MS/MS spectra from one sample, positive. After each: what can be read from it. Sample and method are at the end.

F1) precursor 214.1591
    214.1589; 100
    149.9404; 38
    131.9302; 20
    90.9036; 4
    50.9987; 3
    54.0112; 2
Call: Reads as inorganic or metal-containing ion. Estimated probability 0.80. RT = 9.4 min

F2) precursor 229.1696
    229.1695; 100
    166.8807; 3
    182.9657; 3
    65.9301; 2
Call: The ion is C15H21N2+. This scan alone may not settle the call. RT = 9.4 min

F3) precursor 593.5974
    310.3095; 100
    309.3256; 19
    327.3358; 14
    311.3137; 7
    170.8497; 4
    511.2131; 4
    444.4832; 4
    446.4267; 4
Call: [M+H]+ of C38H76N2O2; probably CCCCCCCCCCCCCCCCCC(=O)NCCNC(=O)CCCCCCCCCCCCCCCCC or a near isomer. Class: Fatty Acyls. Estimated probability 0.75. RT = 9.4 min.
Structure candidates for C38H76N2O2 [M+H]+, most likely first: CCCCCCCCCCCCCCCCCC(=O)NCCNC(=O)CCCCCCCCCCCCCCCCC 0.75 | something else 0.25
Peak formulas, by exact mass: m/z 309.3256 C20H41N2+ | m/z 310.3095 C20H40NO+ | m/z 327.3358 C20H43N2O+

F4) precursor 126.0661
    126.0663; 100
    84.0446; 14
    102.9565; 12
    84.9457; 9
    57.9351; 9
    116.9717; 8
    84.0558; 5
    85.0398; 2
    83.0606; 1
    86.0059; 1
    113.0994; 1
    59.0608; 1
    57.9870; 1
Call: C5H8N3O+; most likely C5H7N3O as [M+H]+. No structure assigned. RT = 9.5 min

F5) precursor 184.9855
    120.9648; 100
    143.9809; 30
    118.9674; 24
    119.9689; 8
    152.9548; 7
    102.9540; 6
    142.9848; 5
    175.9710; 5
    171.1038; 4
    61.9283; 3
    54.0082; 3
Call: Reads as inorganic or metal-containing ion. Estimated probability 0.80. RT = 9.5 min

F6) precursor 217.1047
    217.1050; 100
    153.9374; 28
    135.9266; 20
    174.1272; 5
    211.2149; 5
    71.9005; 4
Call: Reads as inorganic or metal-containing ion. This scan alone may not settle the call. Estimated probability 0.78. RT = 9.5 min

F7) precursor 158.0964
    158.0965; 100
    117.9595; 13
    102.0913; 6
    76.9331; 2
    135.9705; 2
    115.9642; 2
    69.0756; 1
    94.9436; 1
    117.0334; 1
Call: The ion is C11H12N+. May be an in-source fragment. RT = 9.6 min

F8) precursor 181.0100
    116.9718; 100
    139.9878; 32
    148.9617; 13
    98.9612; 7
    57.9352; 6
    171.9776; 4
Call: Reads as inorganic or metal-containing ion. Estimated probability 0.80. RT = 9.6 min

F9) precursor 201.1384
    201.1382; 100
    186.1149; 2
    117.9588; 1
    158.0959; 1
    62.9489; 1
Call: The ion is C13H17N2+. Estimated probability 0.97. RT = 9.6 min.
Structure candidates, most likely first: N,N,1,2-tetramethylquinolin-1-ium-6-amine, Cc1ccc2cc(N(C)C)ccc2[n+]1C as [M]+ 0.30 | 2-ethyl-N,8-dimethylquinolin-4-amine, CCc1cc(NC)c2cccc(C)c2n1 as [M+H]+ 0.09 | something else 0.61
Peak formulas, by exact mass: m/z 158.0959 C11H12N+ loss of C2H5N | m/z 186.1149 C12H14N2+• | m/z 201.1382 C13H17N2+ precursor

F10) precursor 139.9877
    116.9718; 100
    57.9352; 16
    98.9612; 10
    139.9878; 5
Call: Reads as inorganic or metal-containing ion. Estimated probability 0.80. RT = 9.7 min

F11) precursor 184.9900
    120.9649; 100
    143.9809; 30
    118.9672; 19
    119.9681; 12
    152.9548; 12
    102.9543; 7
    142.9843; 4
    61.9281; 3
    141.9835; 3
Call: Reads as inorganic or metal-containing ion. Estimated probability 0.80. RT = 9.7 min

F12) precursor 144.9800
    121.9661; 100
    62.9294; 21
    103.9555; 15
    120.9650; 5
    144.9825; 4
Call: Reads as inorganic or metal-containing ion. This scan alone may not settle the call. Estimated probability 0.78. RT = 9.7 min

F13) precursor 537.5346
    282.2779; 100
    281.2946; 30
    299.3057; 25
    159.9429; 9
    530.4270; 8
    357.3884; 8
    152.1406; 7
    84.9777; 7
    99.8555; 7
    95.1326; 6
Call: The ion is C34H69N2O2+. RT = 9.7 min

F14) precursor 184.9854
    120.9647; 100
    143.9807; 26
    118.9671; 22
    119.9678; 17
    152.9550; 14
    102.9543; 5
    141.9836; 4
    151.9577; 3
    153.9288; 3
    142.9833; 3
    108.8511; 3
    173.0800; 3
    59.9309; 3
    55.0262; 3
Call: Reads as inorganic or metal-containing ion. Estimated probability 0.80. RT = 9.9 min

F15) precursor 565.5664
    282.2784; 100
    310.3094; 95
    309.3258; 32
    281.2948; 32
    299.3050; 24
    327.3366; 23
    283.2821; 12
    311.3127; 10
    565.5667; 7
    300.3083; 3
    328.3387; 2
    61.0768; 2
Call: [M+H]+ of C36H72N2O2; probably N-[2-(hexadecanoylamino)ethyl]octadecanamide, CCCCCCCCCCCCCCCCCC(=O)NCCNC(=O)CCCCCCCCCCCCCCC or a near isomer. Estimated probability 0.73. RT = 9.9 min.
Structure candidates for C36H72N2O2 [M+H]+, most likely first: N-[2-(hexadecanoylamino)ethyl]octadecanamide, CCCCCCCCCCCCCCCCCC(=O)NCCNC(=O)CCCCCCCCCCCCCCC 0.73 | something else 0.27
Peak formulas, by exact mass: m/z 281.2948 C18H37N2+ | m/z 282.2784 C18H36NO+ | m/z 299.3050 C18H39N2O+ | m/z 309.3258 C20H41N2+ | m/z 310.3094 C20H40NO+ | m/z 327.3366 C20H43N2O+ | m/z 565.5667 C36H73N2O2+ precursor

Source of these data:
Sample origin: Rattus
Acquired on: Q Exactive
Study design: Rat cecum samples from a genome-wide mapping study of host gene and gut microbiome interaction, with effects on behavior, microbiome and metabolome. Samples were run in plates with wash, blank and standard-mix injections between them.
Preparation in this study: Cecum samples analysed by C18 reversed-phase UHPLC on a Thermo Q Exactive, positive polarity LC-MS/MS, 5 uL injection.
Material: cecum
Method: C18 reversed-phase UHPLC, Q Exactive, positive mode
Title: SEED - Rat Cecum
